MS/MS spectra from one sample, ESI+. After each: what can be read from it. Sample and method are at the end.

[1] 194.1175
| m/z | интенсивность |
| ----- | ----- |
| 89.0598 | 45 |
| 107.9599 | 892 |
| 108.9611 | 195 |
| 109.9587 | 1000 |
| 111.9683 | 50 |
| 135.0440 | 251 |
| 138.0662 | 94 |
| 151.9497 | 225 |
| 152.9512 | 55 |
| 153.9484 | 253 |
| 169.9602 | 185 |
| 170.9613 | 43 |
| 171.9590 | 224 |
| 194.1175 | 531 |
Mass differences fit C3H9N to 135.0440. Ion formula probably C11H16NO2+. This spectrum alone may not be enough to confirm it. Some main peaks are unassigned, so the spectrum may be mixed. Retention 482 s.

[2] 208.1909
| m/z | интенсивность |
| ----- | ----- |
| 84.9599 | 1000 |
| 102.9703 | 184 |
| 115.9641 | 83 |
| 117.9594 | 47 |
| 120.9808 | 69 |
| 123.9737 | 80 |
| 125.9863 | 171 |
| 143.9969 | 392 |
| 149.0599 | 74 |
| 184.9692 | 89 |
Ion formula probably C10H26NO3+. This spectrum alone may not be enough to confirm it. Some main peaks are unassigned, so the spectrum may be mixed. Retention 488 s.

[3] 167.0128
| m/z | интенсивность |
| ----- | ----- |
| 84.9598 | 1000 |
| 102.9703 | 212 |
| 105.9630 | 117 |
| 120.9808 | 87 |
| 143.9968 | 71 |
Reads as inorganic or metal-containing ion. Retention 482 s.

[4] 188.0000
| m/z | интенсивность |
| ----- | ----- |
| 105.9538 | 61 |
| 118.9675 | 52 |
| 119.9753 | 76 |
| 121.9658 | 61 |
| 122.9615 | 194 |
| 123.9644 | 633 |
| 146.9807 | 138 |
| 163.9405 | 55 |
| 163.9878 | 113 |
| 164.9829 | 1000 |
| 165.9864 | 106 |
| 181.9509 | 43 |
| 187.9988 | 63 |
Reads as inorganic or metal-containing ion. Retention 481 s.

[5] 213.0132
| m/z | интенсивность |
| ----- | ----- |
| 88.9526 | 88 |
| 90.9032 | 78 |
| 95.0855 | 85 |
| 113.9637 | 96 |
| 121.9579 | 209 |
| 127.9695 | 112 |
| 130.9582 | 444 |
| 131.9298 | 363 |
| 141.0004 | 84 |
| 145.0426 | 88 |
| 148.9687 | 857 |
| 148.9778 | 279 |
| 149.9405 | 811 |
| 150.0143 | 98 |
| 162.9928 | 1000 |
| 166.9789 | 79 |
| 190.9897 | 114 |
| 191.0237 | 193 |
Reads as inorganic or metal-containing ion. Retention 488 s.

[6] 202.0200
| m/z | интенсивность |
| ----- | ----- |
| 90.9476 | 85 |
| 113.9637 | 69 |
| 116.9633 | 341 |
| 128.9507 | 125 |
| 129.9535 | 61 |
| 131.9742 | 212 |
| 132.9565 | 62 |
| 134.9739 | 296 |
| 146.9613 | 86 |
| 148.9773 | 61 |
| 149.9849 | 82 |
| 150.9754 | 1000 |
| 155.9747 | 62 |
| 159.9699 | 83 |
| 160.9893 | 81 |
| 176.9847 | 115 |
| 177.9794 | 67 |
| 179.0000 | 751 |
Reads as inorganic or metal-containing ion. Retention 481 s.

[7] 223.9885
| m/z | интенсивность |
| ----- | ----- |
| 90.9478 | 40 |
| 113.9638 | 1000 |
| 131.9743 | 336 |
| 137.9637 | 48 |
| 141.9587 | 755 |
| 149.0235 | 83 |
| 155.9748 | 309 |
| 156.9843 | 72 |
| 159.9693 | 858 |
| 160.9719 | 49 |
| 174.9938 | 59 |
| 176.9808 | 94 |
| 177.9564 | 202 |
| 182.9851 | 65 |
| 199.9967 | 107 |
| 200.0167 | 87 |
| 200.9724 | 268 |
Reads as inorganic or metal-containing ion. Retention 482 s.

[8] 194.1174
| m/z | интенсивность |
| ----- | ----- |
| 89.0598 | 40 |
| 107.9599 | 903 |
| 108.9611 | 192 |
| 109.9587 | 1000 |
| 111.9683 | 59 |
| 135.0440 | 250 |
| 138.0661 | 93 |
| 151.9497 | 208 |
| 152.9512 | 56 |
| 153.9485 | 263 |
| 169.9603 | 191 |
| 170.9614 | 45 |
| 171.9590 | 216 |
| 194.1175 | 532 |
Mass differences fit C3H9N to 135.0440. Ion formula probably C11H16NO2+. This spectrum alone may not be enough to confirm it. Some main peaks are unassigned, so the spectrum may be mixed. Retention 488 s.

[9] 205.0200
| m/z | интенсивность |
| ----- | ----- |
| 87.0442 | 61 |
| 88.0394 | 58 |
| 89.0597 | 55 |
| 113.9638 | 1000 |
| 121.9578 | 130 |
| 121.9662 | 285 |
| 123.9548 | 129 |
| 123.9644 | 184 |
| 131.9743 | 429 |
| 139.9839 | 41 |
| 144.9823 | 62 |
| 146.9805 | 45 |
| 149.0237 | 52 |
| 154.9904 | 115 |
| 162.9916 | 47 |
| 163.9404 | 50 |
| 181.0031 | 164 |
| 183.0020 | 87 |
Reads as inorganic or metal-containing ion. Retention 487 s.

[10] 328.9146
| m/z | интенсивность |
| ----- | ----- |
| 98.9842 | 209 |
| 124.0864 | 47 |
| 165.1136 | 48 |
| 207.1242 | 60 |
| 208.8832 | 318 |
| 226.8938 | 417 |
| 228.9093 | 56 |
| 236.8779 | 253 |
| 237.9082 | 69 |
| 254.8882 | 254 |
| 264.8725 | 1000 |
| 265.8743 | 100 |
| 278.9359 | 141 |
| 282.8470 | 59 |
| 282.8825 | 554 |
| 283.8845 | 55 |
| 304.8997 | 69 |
Reads as inorganic or metal-containing ion. Retention 482 s.

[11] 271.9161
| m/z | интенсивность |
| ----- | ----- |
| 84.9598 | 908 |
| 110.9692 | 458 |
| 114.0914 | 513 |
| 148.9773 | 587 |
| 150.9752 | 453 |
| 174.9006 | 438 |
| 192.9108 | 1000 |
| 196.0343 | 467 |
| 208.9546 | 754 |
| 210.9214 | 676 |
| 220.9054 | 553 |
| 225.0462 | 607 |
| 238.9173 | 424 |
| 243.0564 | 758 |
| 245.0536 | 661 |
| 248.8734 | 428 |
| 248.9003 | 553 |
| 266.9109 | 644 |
Reads as inorganic or metal-containing ion. This scan alone may not settle the call. Retention 487 s.

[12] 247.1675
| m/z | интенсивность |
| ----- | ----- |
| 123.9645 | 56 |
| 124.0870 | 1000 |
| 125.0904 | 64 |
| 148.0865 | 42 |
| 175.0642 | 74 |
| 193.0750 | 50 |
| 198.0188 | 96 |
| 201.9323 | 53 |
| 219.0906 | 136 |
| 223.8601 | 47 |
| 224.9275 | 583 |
Ion formula probably C12H19N6+. This spectrum alone may not be enough to confirm it. Retention 481 s.

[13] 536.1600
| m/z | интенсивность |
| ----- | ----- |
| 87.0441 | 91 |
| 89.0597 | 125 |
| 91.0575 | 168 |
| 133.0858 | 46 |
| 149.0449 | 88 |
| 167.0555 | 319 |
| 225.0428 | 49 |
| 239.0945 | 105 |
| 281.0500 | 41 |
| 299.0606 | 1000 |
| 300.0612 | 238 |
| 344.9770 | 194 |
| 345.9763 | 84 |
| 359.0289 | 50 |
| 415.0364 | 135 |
Reads as siloxane background ion. Retention 483 s.

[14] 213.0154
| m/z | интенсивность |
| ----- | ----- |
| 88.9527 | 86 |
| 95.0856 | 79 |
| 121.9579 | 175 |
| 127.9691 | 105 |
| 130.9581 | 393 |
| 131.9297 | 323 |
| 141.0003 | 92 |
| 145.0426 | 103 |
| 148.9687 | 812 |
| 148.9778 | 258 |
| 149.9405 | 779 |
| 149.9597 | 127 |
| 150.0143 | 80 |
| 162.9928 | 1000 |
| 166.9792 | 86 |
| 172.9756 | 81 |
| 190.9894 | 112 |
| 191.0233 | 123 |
Reads as inorganic or metal-containing ion. This scan alone may not settle the call. Retention 483 s.

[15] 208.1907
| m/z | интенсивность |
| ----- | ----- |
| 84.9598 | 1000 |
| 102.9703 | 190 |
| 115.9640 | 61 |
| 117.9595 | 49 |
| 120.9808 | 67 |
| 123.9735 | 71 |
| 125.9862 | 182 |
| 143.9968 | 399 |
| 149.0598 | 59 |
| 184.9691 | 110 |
Ion formula probably C10H26NO3+. This spectrum alone may not be enough to confirm it. Some main peaks are unassigned, so the spectrum may be mixed. Retention 483 s.

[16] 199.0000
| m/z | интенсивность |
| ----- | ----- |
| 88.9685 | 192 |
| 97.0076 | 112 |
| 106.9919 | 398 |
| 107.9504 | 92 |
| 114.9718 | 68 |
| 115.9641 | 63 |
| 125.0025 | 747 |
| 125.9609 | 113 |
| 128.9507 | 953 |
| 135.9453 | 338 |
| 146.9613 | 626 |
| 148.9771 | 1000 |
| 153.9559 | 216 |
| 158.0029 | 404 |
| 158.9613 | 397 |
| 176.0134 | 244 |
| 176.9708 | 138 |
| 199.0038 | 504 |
Reads as inorganic or metal-containing ion. Retention 487 s.

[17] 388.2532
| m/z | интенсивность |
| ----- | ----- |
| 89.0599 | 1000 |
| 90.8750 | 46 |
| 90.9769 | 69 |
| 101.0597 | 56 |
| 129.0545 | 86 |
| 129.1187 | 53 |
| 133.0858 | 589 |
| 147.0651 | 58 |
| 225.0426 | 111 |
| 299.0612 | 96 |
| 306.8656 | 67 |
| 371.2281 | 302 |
Mass differences fit NH3 to 371.2281. Fragment formulas: 371.2281 C16H35O9+, 147.0651 C6H11O4+, 133.0858 C6H13O3+, 129.0545 C6H9O3+, 101.0597 C5H9O2+, 89.0599 C4H9O2+. Likely Octaethylene glycol, OCCOCCOCCOCCOCCOCCOCCOCCO (C16H34O9, [M+NH4]+). Retention 484 s.
Structure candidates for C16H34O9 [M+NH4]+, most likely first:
Octaethylene glycol, OCCOCCOCCOCCOCCOCCOCCOCCO 0.72
other 0.28

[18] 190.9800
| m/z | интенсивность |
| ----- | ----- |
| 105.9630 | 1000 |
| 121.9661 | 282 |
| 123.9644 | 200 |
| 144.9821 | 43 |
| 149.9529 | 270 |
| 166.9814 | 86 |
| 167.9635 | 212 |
Reads as inorganic or metal-containing ion. Retention 484 s.

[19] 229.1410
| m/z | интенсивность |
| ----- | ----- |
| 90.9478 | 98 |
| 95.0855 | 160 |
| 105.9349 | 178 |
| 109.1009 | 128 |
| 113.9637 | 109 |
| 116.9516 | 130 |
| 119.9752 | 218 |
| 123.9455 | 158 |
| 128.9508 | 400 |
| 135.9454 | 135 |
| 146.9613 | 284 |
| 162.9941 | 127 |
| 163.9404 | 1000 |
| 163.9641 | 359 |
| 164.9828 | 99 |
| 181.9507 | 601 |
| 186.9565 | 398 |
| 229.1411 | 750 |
Unknown. Retention 483 s.

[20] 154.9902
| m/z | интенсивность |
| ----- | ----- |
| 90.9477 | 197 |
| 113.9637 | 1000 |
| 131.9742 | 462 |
Reads as inorganic or metal-containing ion. Retention 486 s.

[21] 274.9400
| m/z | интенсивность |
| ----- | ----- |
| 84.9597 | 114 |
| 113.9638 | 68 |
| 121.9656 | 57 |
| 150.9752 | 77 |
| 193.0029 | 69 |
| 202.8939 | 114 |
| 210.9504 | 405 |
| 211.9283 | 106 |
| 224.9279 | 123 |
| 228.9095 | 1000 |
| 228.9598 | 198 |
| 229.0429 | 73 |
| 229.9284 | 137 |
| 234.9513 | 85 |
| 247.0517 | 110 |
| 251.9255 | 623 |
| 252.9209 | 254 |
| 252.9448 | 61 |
Reads as inorganic or metal-containing ion. Retention 485 s.

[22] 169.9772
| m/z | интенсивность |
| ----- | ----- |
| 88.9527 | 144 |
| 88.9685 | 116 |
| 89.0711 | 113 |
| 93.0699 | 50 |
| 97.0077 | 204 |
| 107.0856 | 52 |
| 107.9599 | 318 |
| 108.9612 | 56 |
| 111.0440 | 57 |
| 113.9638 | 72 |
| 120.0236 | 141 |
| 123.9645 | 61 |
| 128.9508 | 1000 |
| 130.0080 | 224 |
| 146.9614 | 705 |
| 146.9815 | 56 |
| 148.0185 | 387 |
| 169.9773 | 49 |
Unassigned. Retention 489 s.

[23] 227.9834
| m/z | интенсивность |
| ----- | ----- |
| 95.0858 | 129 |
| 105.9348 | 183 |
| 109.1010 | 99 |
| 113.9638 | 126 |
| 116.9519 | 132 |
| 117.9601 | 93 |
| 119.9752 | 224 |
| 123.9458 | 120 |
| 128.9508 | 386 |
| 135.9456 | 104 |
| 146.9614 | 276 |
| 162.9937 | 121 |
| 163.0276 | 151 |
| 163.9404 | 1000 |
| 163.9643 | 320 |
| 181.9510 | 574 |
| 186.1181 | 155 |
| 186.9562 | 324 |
Reads as inorganic or metal-containing ion. This scan alone may not settle the call. Retention 481 s.

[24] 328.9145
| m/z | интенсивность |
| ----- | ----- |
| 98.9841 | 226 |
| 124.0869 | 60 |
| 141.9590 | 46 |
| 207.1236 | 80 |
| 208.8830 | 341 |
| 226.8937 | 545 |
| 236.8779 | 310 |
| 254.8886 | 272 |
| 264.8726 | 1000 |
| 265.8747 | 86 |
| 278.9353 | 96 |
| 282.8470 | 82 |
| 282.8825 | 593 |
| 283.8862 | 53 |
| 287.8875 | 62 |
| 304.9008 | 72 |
Reads as inorganic or metal-containing ion. Retention 488 s.

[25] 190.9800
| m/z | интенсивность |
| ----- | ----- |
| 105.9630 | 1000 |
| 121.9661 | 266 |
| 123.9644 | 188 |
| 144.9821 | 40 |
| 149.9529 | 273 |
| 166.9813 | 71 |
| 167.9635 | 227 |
Reads as inorganic or metal-containing ion. Retention 490 s.

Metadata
MS platform: Q Exactive
Run type: blank
Data set: ONR RatStudy
